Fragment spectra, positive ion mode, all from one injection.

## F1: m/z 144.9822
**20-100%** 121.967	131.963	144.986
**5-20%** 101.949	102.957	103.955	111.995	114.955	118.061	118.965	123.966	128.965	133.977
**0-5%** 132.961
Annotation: Likely inorganic or metal-containing ion. Elutes at 8.2 min.

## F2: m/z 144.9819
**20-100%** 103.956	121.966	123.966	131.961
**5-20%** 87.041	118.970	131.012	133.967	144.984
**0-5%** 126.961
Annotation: Likely inorganic or metal-containing ion. Elutes at 8.2 min.

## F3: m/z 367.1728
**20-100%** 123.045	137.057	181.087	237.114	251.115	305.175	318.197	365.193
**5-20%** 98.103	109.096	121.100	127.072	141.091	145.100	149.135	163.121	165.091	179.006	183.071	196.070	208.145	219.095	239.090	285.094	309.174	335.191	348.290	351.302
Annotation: Tentative composition C17H28NaO7+. This spectrum alone may not be enough to confirm it. Elutes at 8.2 min.

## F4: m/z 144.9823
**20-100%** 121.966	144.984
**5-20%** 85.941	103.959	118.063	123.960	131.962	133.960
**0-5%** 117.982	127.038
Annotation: Likely inorganic or metal-containing ion. Elutes at 8.2 min.

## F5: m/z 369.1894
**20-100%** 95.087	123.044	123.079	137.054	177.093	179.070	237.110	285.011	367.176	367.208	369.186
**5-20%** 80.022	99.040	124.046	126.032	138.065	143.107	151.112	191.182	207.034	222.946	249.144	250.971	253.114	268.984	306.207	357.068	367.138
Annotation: Small ions: 151.112 C10H15O+. Elutes at 8.3 min.

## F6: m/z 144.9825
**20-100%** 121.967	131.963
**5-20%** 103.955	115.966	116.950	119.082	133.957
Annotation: Likely inorganic or metal-containing ion. Elutes at 8.3 min.

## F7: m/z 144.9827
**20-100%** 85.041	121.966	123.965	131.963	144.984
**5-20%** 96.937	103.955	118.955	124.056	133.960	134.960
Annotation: Likely inorganic or metal-containing ion. Elutes at 8.3 min.

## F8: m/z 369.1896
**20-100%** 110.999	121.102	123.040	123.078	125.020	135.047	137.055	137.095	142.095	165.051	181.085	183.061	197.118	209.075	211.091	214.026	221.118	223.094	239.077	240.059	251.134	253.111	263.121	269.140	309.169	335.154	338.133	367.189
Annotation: Mass differences fit C2H4O2 to 309.169. Small ions: 121.102 C9H13+. Elutes at 8.3 min.

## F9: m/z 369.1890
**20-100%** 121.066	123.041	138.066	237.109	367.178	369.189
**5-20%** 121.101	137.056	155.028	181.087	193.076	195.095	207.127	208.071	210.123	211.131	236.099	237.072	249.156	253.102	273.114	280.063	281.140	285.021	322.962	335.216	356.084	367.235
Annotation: Small ions: 138.066 C6H8N3O+, 121.101 C9H13+. Elutes at 8.4 min.

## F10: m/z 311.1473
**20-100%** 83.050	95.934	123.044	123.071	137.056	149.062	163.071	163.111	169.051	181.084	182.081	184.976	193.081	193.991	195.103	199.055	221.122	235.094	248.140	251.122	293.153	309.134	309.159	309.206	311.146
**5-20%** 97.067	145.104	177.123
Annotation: Tentative composition C14H24NaO6+. Some main peaks are unassigned, so the spectrum may be mixed. Elutes at 8.4 min.

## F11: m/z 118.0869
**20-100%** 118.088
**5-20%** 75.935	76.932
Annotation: Tentative composition C5H12NO2+. Elutes at 8.4 min.

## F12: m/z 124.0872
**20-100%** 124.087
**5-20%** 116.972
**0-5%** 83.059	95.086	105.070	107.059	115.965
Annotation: The ion is C6H10N3+. This scan alone may not settle the call. Elutes at 8.4 min.

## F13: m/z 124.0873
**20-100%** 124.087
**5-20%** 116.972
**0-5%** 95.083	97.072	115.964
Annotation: The ion is C6H10N3+. This scan alone may not settle the call. Elutes at 8.4 min.

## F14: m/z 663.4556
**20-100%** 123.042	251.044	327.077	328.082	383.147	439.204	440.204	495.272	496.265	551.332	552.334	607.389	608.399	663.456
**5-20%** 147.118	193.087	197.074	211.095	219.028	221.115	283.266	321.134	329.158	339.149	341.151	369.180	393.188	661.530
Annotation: The ion is C42H64O4P+. This scan alone may not settle the call. Elutes at 8.5 min.

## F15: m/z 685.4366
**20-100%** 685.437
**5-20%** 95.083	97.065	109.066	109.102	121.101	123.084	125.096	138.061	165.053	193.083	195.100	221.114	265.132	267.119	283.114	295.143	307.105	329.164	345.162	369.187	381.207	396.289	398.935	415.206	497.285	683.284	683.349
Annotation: The ion is C42H63NaO4P+. Another ion of the same compound would help confirm this. Elutes at 8.5 min.

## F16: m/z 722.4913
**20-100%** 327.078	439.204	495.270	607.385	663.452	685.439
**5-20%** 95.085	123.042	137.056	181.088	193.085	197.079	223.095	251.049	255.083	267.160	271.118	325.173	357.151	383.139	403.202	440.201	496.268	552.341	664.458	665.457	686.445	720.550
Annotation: Small ions: 95.085 C7H11+. Elutes at 8.5 min.

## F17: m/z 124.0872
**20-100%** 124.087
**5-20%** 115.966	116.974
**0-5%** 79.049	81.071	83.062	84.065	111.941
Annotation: The ion is C6H10N3+. This scan alone may not settle the call. Elutes at 8.5 min.

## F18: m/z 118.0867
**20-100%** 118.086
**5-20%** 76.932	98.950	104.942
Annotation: Tentative composition C5H12NO2+. Elutes at 8.5 min.

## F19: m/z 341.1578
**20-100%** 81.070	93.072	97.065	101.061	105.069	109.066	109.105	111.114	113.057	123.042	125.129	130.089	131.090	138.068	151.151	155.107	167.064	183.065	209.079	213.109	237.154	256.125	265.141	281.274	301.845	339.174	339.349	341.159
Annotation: Tentative composition C15H26NaO7+. This spectrum alone may not be enough to confirm it. Elutes at 8.5 min.

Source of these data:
Source: Eggerthella lenta
Acquired on: maXis
Preparation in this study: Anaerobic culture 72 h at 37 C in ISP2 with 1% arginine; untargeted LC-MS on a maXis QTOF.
Sample: method: maXis; medium: ISP2 with 1% arginine; setting: anaerobic, 37 C; time: 72 h; strain: Valencia
Dataset: UCSF E lenta cultures of 30 isolates
Accession: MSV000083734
